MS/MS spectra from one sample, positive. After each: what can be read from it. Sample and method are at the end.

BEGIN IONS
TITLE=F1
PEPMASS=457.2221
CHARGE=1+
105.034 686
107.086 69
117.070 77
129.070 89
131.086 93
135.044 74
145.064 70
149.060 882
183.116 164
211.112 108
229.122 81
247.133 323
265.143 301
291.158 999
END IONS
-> Fragments with one fitting formula: 131.086 C10H11+, 129.070 C10H9+, 117.070 C9H9+, 107.086 C8H11+. It comes off at 5.4 min.

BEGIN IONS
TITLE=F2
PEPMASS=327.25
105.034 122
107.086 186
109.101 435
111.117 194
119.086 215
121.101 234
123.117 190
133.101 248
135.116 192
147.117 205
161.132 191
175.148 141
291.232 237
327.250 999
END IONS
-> Fragments with one fitting formula: 123.117 C9H15+, 119.086 C9H11+, 111.117 C8H15+, 109.101 C8H13+, 107.086 C8H11+. It comes off at 5.5 min.

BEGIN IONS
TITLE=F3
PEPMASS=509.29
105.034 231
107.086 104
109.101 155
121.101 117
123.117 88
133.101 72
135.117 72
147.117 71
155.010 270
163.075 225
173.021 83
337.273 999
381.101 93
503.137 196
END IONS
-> Fragments with one fitting formula: 147.117 C11H15+, 135.117 C10H15+, 123.117 C9H15+, 109.101 C8H13+, 107.086 C8H11+. It comes off at 5.5 min.

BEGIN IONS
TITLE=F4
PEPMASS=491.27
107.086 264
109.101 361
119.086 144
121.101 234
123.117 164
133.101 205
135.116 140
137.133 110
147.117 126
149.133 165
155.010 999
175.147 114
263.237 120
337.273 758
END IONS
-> Fragments with one fitting formula: 147.117 C11H15+, 137.133 C10H17+, 135.116 C10H15+, 123.117 C9H15+, 119.086 C9H11+, 109.101 C8H13+, 107.086 C8H11+. It comes off at 5.5 min.

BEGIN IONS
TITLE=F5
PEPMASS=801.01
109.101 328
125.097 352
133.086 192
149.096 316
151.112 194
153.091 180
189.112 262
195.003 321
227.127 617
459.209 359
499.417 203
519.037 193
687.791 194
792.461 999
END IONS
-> Fragments with one fitting formula: 153.091 C9H13O2+, 151.112 C10H15O+, 149.096 C10H13O+, 125.097 C8H13O+, 109.101 C8H13+. It comes off at 5.5 min.

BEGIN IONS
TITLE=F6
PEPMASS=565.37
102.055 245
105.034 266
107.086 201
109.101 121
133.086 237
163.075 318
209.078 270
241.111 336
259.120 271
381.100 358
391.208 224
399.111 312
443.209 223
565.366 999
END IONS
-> Fragments with one fitting formula: 109.101 C8H13+, 107.086 C8H11+, 102.055 C4H8NO2+. It comes off at 5.5 min.

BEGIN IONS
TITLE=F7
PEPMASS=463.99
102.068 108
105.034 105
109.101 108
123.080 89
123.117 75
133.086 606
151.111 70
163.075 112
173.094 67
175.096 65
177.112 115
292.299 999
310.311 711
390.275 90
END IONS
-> Fragments with one fitting formula: 123.117 C9H15+, 109.101 C8H13+. It comes off at 5.5 min.

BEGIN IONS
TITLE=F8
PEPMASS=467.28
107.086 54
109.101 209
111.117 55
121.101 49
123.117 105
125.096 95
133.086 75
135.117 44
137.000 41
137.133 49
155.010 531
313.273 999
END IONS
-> Fragments with one fitting formula: 125.096 C8H13O+, 123.117 C9H15+, 111.117 C8H15+, 109.101 C8H13+, 107.086 C8H11+. It comes off at 5.5 min.

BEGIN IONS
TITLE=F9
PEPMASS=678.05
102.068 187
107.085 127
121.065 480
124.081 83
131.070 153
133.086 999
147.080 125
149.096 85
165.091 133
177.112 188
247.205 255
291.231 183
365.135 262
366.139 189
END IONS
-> Fragments with one fitting formula: 165.091 C10H13O2+, 149.096 C10H13O+, 131.070 C6H11O3+, 121.065 C8H9O+, 107.085 C8H11+. It comes off at 5.6 min.

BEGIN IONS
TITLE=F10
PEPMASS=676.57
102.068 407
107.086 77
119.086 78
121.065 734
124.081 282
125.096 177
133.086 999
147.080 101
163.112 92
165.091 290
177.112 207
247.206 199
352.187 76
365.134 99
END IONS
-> Fragments with one fitting formula: 163.112 C11H15O+, 125.096 C8H13O+, 121.065 C8H9O+, 119.086 C9H11+, 107.086 C8H11+. It comes off at 5.6 min.

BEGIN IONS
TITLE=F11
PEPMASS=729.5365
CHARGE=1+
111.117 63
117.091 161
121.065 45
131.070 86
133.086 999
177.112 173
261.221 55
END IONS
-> Fragments with one fitting formula: 131.070 C6H11O3+, 117.091 C6H13O2+, 111.117 C8H15+. It comes off at 5.8 min.

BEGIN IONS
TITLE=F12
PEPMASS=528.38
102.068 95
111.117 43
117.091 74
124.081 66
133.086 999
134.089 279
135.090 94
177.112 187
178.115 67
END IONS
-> Fragments with one fitting formula: 117.091 C6H13O2+. It comes off at 6.0 min.

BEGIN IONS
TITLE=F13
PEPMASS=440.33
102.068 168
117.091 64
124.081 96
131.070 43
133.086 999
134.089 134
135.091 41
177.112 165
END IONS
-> Fragments with one fitting formula: 117.091 C6H13O2+. It comes off at 6.0 min.

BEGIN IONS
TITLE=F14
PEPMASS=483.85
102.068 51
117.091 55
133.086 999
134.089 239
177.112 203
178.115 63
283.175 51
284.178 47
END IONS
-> Fragments with one fitting formula: 117.091 C6H13O2+. It comes off at 6.1 min.

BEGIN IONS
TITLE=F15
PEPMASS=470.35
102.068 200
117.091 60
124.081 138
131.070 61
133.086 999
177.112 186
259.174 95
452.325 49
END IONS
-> Fragments with one fitting formula: 131.070 C6H11O3+, 117.091 C6H13O2+. It comes off at 6.1 min.

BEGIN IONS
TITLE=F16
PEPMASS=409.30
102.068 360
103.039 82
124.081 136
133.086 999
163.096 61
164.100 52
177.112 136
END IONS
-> Fragments with one fitting formula: 103.039 C4H7O3+. It comes off at 6.1 min.

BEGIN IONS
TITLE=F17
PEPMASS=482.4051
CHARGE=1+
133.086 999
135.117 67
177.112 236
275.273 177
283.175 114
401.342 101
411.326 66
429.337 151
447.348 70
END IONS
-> Fragments with one fitting formula: 135.117 C10H15+. It comes off at 6.4 min.

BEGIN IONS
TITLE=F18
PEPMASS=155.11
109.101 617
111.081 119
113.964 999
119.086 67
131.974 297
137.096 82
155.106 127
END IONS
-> No annotation. It comes off at 6.5 min.

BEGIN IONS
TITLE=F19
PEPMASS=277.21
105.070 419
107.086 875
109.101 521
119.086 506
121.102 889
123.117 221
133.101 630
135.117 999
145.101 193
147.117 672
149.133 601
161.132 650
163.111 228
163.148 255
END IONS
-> Unassigned. It comes off at 6.5 min.

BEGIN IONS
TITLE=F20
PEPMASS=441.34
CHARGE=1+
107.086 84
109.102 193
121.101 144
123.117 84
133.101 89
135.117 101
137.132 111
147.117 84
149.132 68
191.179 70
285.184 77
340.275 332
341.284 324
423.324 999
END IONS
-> Fragments with one fitting formula: 149.132 C11H17+, 147.117 C11H15+, 137.132 C10H17+, 135.117 C10H15+, 123.117 C9H15+, 109.102 C8H13+, 107.086 C8H11+. It comes off at 6.7 min.

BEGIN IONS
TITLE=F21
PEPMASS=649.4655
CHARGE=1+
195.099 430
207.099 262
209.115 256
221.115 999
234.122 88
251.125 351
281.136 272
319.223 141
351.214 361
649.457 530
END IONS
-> Not annotated. It comes off at 6.7 min.

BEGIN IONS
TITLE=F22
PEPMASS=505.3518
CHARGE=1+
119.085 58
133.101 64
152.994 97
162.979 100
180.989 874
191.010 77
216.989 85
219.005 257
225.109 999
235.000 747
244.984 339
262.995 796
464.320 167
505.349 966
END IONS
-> Fragments with one fitting formula: 119.085 C9H11+. It comes off at 6.7 min.

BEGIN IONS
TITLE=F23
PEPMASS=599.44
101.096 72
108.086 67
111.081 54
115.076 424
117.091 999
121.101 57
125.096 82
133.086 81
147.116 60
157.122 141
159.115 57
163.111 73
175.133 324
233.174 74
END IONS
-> Fragments with one fitting formula: 157.122 C9H17O2+, 125.096 C8H13O+, 117.091 C6H13O2+, 115.076 C6H11O2+, 111.081 C7H11O+, 101.096 C6H13O+. It comes off at 6.8 min.

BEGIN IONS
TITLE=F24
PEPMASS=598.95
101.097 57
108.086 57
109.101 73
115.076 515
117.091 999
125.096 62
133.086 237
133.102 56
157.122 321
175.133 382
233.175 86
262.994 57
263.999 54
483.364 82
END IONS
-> Fragments with one fitting formula: 157.122 C9H17O2+, 125.096 C8H13O+, 117.091 C6H13O2+, 115.076 C6H11O2+, 109.101 C8H13+. It comes off at 6.8 min.

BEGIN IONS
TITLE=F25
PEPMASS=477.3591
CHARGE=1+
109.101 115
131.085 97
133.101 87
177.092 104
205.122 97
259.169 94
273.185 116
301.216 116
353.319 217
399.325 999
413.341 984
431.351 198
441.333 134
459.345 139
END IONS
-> Fragments with one fitting formula: 131.085 C10H11+, 109.101 C8H13+. It comes off at 6.9 min.

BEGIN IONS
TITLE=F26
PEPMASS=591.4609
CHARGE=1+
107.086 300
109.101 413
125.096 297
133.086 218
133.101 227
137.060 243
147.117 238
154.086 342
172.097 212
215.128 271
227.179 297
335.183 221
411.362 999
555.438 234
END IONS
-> Fragments with one fitting formula: 147.117 C11H15+, 125.096 C8H13O+, 109.101 C8H13+, 107.086 C8H11+. It comes off at 6.9 min.

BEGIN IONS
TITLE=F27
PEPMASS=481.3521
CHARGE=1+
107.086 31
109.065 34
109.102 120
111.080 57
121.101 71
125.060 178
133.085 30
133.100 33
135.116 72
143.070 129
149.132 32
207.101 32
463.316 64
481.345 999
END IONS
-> Fragments with one fitting formula: 149.132 C11H17+, 143.070 C7H11O3+, 135.116 C10H15+, 125.060 C7H9O2+, 111.080 C7H11O+, 109.102 C8H13+, 109.065 C7H9O+, 107.086 C8H11+. It comes off at 7.0 min.

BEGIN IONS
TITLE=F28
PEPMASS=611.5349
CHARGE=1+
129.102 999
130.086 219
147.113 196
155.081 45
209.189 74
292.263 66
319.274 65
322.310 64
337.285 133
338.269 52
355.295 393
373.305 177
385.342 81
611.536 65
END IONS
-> Fragments with one fitting formula: 147.113 C6H15N2O2+, 130.086 C6H12NO2+, 129.102 C6H13N2O+. It comes off at 7.0 min.

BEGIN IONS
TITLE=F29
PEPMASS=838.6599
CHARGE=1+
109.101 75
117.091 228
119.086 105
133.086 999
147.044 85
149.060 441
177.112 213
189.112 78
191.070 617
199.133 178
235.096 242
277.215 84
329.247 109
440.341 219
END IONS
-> Fragments with one fitting formula: 119.086 C9H11+, 117.091 C6H13O2+, 109.101 C8H13+. It comes off at 7.1 min.

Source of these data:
Listed for the study as a whole: Homo sapiens, Felis catus
Instrument: qExactive
Preparation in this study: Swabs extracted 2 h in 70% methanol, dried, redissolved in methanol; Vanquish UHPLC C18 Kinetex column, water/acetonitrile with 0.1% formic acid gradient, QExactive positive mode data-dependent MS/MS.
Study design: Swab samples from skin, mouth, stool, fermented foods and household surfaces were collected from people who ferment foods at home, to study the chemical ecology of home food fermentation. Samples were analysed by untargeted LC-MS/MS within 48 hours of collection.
Extract: 70% methanol swab extract
Method: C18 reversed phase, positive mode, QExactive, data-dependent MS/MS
Title: Fermentation Festival Samples GNPS
